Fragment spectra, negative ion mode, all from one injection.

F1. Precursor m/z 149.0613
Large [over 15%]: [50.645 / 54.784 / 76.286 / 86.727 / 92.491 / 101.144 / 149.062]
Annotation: Ion formula probably C9H9O2-. This scan alone may not settle the call. Much of the strong signal is not assigned to this ion. tR 544 s. Energy setting: 40.

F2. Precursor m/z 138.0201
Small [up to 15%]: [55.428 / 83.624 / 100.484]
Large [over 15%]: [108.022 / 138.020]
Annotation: Ion formula C6H4NO3-; adduct and structure open. This scan alone may not settle the call. tR 545 s. Energy setting: 40.

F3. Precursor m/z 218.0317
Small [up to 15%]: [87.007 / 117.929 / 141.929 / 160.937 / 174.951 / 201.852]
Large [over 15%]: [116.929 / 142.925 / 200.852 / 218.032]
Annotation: Likely inorganic or metal-containing ion. Estimated probability 0.80. tR 545 s. Energy setting: 40.

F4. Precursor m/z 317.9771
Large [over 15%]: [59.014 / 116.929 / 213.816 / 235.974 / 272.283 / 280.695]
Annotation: Probably not a sample metabolite as such: salt cluster ion, C6H11NO8PNaK-. Estimated probability 0.83. tR 549 s. Energy setting: 40.

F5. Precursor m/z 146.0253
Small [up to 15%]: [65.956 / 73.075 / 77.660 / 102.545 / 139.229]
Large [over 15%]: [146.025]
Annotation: Ion formula probably C8H4NO2-. This scan alone may not settle the call. tR 550 s. Energy setting: 40.

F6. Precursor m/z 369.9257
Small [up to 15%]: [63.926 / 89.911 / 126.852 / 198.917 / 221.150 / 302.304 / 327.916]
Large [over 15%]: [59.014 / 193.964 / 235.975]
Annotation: Likely inorganic or metal-containing ion. Estimated probability 0.80. tR 551 s. Energy setting: 40.

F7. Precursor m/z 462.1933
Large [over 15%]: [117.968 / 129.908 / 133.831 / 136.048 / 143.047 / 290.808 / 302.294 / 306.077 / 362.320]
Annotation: Ion formula probably C19H32N3O8S-. This scan alone may not settle the call. Much of the strong signal is not assigned to this ion. tR 553 s. Energy setting: 40.

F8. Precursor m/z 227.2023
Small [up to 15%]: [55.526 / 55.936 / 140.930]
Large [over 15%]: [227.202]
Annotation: Ion formula probably C14H27O2-. This scan alone may not settle the call. tR 553 s. Energy setting: 40.

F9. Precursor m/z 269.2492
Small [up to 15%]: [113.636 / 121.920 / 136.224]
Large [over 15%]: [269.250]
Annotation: Ion formula probably C17H33O2-. This scan alone may not settle the call. tR 555 s. Energy setting: 40.

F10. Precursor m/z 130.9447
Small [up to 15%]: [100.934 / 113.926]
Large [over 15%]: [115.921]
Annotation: Likely inorganic or metal-containing ion. Estimated probability 0.80. tR 555 s. Energy setting: 40.

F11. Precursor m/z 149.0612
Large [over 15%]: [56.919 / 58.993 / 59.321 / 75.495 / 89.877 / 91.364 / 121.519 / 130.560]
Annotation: Ion formula C9H9O2-; adduct and structure open. Much of the strong signal is not assigned to this ion. The spectrum may be mixed. tR 558 s. Energy setting: 40.

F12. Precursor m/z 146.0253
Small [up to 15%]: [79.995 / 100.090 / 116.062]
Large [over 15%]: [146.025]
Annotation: Ion formula probably C8H4NO2-. tR 560 s. Energy setting: 40.

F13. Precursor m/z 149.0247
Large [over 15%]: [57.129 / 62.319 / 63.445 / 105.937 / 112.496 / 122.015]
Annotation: Ion formula probably C8H5O3-. This scan alone may not settle the call. Much of the strong signal is not assigned to this ion. The spectrum may be mixed. tR 561 s. Energy setting: 40.

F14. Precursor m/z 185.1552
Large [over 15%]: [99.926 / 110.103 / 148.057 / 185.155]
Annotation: Ion formula C11H21O2-; adduct and structure open. The spectrum may be mixed. tR 561 s. Energy setting: 40.

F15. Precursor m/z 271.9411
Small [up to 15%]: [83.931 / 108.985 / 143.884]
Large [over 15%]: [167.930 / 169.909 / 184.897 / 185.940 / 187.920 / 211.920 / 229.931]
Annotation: Likely inorganic or metal-containing ion. Estimated probability 0.80. tR 564 s. Energy setting: 40.

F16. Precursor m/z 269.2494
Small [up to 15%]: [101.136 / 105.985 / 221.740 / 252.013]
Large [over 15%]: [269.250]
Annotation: Ion formula C17H33O2-; adduct and structure open. tR 565 s. Energy setting: 40.

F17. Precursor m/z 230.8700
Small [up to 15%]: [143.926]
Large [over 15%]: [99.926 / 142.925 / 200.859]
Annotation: Likely inorganic or metal-containing ion. Estimated probability 0.80. The spectrum may be mixed. tR 567 s. Energy setting: 40.

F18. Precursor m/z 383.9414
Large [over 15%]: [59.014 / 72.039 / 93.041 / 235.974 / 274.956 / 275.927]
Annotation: Likely inorganic or metal-containing ion. Estimated probability 0.80. tR 568 s. Energy setting: 40.

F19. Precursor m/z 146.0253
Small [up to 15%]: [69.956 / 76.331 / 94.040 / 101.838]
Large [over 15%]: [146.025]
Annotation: Ion formula probably C8H4NO2-. This scan alone may not settle the call. tR 570 s. Energy setting: 40.

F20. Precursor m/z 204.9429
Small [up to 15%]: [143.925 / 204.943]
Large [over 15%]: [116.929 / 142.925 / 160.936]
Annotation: Likely inorganic or metal-containing ion. Estimated probability 0.80. tR 572 s. Energy setting: 40.

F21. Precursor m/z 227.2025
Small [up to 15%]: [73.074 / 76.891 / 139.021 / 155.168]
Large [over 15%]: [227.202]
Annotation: Ion formula probably C14H27O2-. tR 573 s. Energy setting: 40.

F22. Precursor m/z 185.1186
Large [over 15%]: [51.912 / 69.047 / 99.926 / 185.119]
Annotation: Ion formula C10H17O3-; adduct and structure open. The spectrum may be mixed. tR 578 s. Energy setting: 40.

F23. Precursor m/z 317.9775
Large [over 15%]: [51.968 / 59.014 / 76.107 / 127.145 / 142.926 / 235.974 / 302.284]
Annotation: Probably not a sample metabolite as such: salt cluster ion, C6H11NO8PNaK-. Estimated probability 0.83. tR 580 s. Energy setting: 40.

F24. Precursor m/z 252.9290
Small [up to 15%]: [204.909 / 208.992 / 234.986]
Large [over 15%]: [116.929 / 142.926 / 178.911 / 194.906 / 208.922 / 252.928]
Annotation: Likely inorganic or metal-containing ion. Estimated probability 0.80. The spectrum may be mixed. tR 581 s. Energy setting: 40.

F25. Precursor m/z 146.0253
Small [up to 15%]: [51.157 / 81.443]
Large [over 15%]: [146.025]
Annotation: Ion formula probably C8H4NO2-. This scan alone may not settle the call. tR 581 s. Energy setting: 40.

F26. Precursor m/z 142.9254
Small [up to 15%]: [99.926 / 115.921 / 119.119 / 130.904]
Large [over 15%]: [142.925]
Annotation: Ion formula probably C3BrN2-. This scan alone may not settle the call. tR 582 s. Energy setting: 40.

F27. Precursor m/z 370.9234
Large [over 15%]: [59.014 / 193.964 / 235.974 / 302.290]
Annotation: Likely inorganic or metal-containing ion. Estimated probability 0.80. tR 582 s. Energy setting: 40.

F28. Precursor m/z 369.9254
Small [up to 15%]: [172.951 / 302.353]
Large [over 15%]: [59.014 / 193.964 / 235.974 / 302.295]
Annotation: Likely inorganic or metal-containing ion. Estimated probability 0.80. tR 583 s. Energy setting: 40.

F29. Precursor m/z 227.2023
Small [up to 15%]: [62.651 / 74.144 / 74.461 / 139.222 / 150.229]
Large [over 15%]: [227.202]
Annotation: Ion formula probably C14H27O2-. This scan alone may not settle the call. tR 584 s. Energy setting: 40.

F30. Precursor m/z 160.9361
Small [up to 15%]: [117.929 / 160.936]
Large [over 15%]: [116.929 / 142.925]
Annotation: Likely inorganic or metal-containing ion. Estimated probability 0.80. tR 584 s. Energy setting: 40.

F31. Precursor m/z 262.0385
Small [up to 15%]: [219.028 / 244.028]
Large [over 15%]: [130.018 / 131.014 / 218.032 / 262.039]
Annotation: Likely metal adduct ion. Estimated probability 0.60. tR 585 s. Energy setting: 40.

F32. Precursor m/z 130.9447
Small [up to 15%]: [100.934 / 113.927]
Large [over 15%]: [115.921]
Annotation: Likely inorganic or metal-containing ion. Estimated probability 0.80. tR 586 s. Energy setting: 40.

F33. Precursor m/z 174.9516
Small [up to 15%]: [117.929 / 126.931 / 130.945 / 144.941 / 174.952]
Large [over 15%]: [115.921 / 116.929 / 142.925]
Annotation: Likely inorganic or metal-containing ion. Estimated probability 0.80. tR 587 s. Energy setting: 40.

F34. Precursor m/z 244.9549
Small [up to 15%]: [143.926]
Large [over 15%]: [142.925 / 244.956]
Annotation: Likely inorganic or metal-containing ion. Estimated probability 0.65. tR 596 s. Energy setting: 40.

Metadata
Species: Mus musculus
Acquired on: Thermo Q Exactive HF hybrid Orbitrap
Genotype: FMR1 knockout
Material: anterior cingulate cortex
Sample metadata: sample source: Anterior Cingulate Cortex; chromatography: Reversed phase; Thermo Hypersil GOLD aQ (100 x 2.1mm,1.9um); treatment: KO
Dataset: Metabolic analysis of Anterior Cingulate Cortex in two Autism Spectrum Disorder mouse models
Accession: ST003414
